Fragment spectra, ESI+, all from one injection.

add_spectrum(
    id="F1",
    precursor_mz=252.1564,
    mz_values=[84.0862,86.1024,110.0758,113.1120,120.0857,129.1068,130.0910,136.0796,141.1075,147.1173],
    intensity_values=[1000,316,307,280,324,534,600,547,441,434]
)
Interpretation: No annotation. Observed at 42 s.

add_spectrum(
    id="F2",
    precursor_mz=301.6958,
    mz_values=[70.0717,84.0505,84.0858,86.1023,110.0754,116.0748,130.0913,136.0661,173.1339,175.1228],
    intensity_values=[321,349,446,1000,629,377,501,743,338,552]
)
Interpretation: No annotation. Observed at 161 s.

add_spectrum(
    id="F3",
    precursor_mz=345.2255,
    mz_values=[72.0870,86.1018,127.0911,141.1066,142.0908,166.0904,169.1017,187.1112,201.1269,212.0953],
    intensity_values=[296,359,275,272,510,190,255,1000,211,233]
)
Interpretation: Unknown. Observed at 186 s.

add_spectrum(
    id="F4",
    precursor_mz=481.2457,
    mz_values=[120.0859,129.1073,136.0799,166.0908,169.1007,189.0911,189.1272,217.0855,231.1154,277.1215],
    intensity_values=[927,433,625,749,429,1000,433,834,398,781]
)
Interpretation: Not annotated. Observed at 188 s.

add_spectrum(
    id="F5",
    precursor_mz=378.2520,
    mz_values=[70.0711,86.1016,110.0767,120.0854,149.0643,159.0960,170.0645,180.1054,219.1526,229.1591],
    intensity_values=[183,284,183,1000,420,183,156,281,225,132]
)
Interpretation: No confident match or formula. Observed at 231 s.

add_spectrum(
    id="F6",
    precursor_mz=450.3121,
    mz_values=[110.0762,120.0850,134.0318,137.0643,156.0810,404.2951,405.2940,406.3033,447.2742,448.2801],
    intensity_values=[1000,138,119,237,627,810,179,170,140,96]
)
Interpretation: Ion formula probably C28H40N3O2+. This ion alone may not settle the call. Observed at 271 s.

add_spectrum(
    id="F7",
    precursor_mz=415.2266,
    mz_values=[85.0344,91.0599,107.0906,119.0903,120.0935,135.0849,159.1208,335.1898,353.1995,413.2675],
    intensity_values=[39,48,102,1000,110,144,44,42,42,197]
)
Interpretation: Ion formula probably C23H36KO4+. This ion alone may not settle the call. Much of the strong signal is not assigned to this ion. Observed at 360 s.

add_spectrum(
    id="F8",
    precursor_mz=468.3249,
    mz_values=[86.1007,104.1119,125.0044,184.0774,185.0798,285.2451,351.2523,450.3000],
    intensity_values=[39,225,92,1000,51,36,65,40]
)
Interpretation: Ion formula probably C23H51NO4PS+. Observed at 367 s.

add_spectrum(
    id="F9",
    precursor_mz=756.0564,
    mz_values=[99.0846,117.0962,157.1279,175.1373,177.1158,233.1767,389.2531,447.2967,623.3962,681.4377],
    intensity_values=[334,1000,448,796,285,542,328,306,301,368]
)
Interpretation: No annotation. Observed at 521 s.

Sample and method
Sample origin: Mus musculus
Instrument: impact
Method: LC-MS C18 positive ESI, maXis Impact
Infection phase: post
Treatment: Trypanosoma cruzi infection (CL+Luc)
Material: feces
Latitude and longitude as deposited: 32.84 N, 117.26 W
Health: Chagas disease (infected)
Extract: 50% methanol
Time: day 28 post-infection
Tags: Chagas, fecal, Trypanosoma cruzi
Repository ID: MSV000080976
